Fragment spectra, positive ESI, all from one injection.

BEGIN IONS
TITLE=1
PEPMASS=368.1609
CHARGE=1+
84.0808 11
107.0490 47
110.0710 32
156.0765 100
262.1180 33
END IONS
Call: Tentative formulas, best first: C20H22N3O4+ (100% of fragment height). By mass alone: 156.0765 C6H10N3O2+, 110.0710 C5H8N3+, 107.0490 C7H7O+, 84.0808 C5H10N+. Often a marker: 110.0710 (histidine immonium); isomers are possible. Elutes at 0.5 min.

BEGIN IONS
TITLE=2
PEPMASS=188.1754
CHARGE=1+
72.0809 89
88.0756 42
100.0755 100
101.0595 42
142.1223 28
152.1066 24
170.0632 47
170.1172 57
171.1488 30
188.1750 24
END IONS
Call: Likely N1-Acetylspermidine, CC(=O)NCCCNCCCCN (C9H21N3O, [M+H]+). (p = 0.75). Elutes at 0.3 min.
Fragment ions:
- 72.0809: C4H10N+ (*CCCCN)
- 88.0756: C4H10NO+ (*CCNC(C)=O)
- 100.0755: C5H10NO+ (*CCCNC(C)=O)
- 142.1223: C8H16NO+ loss of CH6N2
- 171.1488: C9H19N2O+ loss of NH3
- 188.1750: precursor
Ranked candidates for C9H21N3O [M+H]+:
- 0.75 N1-Acetylspermidine, CC(=O)NCCCNCCCCN
- 0.25 something else

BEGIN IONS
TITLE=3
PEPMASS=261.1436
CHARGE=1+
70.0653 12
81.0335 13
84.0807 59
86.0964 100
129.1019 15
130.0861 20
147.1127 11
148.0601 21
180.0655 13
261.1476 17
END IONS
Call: Likely Leu-Glu, CC(C)CC(N)C(=O)NC(CCC(=O)O)C(=O)O or a close isomer (C11H20N2O5, [M+H]+). Class: Carboxylic acids and derivatives. (p = 0.76). Elutes at 0.4 min.
Fragment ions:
- 70.0653: C4H8N+
- 81.0335: C5H5O+
- 84.0807: C5H10N+
- 86.0964: C5H12N+
- 129.1019: C6H13N2O+
- 130.0861: C6H12NO2+
- 147.1127: C6H15N2O2+
- 148.0601: C5H10NO4+
- 180.0655: C9H10NO3+ loss of C2H11NO2
Ranked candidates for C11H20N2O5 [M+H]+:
- 0.18 Leu-Glu, CC(C)CC(N)C(=O)NC(CCC(=O)O)C(=O)O
- 0.04 Isoleucylglutamate, CCC(C)C(N)C(=O)NC(CCC(=O)O)C(=O)O
- 0.78 something else

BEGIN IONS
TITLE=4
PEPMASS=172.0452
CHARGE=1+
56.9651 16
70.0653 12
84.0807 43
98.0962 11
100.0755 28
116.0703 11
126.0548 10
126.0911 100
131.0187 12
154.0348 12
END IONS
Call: Precursor loses H2O to 154.0348. Elutes at 0.3 min.

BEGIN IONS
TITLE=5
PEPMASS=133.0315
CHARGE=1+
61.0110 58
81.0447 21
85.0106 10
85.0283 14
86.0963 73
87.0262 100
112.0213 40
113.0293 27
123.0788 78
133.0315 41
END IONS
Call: Precursor loses CH2O2 to 87.0262, CH4S to 85.0283. By mass alone: 85.0283 C4H5O2+. Elutes at 0.3 min.

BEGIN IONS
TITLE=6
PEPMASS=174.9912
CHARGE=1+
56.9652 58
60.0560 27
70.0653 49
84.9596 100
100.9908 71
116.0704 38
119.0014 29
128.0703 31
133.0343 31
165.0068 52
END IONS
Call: Probably not a sample metabolite as such: calcium adduct ion, CaC4H7O5+. (p = 0.59). Elutes at 0.3 min.

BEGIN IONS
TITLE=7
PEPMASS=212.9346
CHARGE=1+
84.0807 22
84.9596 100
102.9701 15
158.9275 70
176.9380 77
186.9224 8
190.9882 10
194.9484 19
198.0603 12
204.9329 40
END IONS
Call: Reads as inorganic or metal-containing ion. (p = 0.80). Elutes at 0.2 min.

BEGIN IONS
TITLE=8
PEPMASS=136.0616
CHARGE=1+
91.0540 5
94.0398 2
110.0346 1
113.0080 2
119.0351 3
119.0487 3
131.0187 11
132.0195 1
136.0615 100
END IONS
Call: The ion is C5H6N5+. Elutes at 0.3 min.

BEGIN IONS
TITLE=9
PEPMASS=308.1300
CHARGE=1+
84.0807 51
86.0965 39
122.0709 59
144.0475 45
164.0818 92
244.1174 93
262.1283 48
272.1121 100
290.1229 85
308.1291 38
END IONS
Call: By mass alone: 86.0965 C5H12N+, 84.0807 C5H10N+. Often a marker: 86.0965 (leucine or isoleucine immonium), 84.0807 (lysine or pipecolate immonium); isomers are possible. Elutes at 0.4 min.

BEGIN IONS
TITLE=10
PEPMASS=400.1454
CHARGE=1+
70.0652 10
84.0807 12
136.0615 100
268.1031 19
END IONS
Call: [M+H]+ of C15H21N5O8; a weak lead is Nc1ncnc2c1ncn2C1OC(COC2OC(CO)C(O)C2O)C(O)C1O or something close to it. Class: Purine nucleosides. (p = 0.51). Elutes at 0.4 min.
Fragment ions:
- 70.0652: C4H8N+
- 84.0807: C5H10N+
- 136.0615: C5H6N5+
- 268.1031: C10H14N5O4+
Ranked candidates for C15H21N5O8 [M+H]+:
- 0.34 Nc1ncnc2c1ncn2C1OC(COC2OC(CO)C(O)C2O)C(O)C1O
- 0.18 Nc1ncnc2c1ncn2C1OC(CO)C(OC2OC(CO)C(O)C2O)C1O
- 0.11 Nc1ncnc2c1ncn2C1OC(CO)C(O)C1OC1OC(CO)C(O)C1O
- 0.04 Nc1ncnc2c1ncn2C1OC(COC2OCC(O)C(O)C2O)C(O)C1O
- 0.04 OCC1OC(Nc2ncnc3c2ncn3C2OC(CO)C(O)C2O)C(O)C1O
- 0.29 something else

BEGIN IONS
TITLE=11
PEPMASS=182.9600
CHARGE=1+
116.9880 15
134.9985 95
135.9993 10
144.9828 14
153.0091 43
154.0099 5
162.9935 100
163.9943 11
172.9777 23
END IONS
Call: Probably not a sample metabolite as such: calcium adduct ion, CaC6H2NO2Na+. (p = 0.59). Elutes at 0.2 min.

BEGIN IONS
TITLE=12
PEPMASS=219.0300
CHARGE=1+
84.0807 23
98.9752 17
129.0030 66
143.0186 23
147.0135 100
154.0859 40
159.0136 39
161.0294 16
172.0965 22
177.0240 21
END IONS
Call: Unassigned. Elutes at 0.3 min.

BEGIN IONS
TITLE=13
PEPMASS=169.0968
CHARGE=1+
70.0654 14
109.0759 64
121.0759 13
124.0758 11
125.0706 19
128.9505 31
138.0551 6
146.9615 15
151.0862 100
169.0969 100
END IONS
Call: Likely formula C8H12N2O2 ([M+H]+, ion C8H13N2O2+). (p = 0.81). Elutes at 0.5 min.
Fragment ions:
- 70.0654: C4H8N+ loss of C4H5NO2
- 109.0759: C6H9N2+ loss of C2H4O2
- 121.0759: C7H9N2+ loss of CH4O2
- 124.0758: C7H10NO+ loss of CH3NO
- 125.0706: C6H9N2O+ loss of C2H4O
- 138.0551: C7H8NO2+ loss of CH5N
- 151.0862: C8H11N2O+ loss of H2O
- 169.0969: precursor

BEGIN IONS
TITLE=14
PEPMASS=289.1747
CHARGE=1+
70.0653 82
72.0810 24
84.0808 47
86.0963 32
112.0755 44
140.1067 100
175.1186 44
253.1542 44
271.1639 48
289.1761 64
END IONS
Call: Ion formula probably C13H25N2O5+. A better scan would help confirm this. (p = 0.70). Elutes at 0.4 min.
Fragment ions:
- 70.0653: C4H8N+
- 72.0810: C4H10N+
- 84.0808: C5H10N+
- 86.0963: C5H12N+
- 112.0755: C6H10NO+
- 140.1067: C8H14NO+
- 253.1542: C13H21N2O3+ loss of 2 H2O
- 271.1639: C13H23N2O4+ loss of H2O
- 289.1761: precursor

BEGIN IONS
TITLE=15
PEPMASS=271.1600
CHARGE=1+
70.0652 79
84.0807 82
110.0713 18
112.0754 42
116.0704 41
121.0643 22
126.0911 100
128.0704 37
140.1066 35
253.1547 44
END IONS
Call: By mass alone: 140.1066 C8H14NO+, 126.0911 C7H12NO+, 112.0754 C6H10NO+, 84.0807 C5H10N+, 70.0652 C4H8N+. Often a marker: 84.0807 (lysine or pipecolate immonium), 70.0652 (proline immonium); isomers are possible. Elutes at 0.4 min.

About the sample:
Organism: Mus musculus
MS platform: Q Exactive
Latitude and longitude as deposited: 42.06 N, 87.67 W
Extract: methanol-water (1:1)
Time: surgery
Material: stool
Strain: C57BL/6N
Treatment: BBS (control)
Sleep: sleep deprivation
Method: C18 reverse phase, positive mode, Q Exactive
Project: ONR Primary - Stool
Repository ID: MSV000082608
